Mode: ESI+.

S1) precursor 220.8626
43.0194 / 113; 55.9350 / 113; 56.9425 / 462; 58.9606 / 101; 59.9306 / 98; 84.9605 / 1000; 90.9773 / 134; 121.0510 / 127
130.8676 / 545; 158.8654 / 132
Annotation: No confident match or formula.

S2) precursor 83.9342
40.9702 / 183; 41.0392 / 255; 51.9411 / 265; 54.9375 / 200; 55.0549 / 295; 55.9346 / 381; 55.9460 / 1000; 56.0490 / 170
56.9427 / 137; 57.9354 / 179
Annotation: Unknown.

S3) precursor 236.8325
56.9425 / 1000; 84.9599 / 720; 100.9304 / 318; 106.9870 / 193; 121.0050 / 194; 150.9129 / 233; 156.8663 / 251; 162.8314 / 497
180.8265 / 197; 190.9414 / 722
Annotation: Precursor loses C2H2O3 to 162.8314, HPO3 to 156.8663.

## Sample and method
Organism or sample type: Homo sapiens
Acquired on: 6545 Q-TOF LC/MS
Study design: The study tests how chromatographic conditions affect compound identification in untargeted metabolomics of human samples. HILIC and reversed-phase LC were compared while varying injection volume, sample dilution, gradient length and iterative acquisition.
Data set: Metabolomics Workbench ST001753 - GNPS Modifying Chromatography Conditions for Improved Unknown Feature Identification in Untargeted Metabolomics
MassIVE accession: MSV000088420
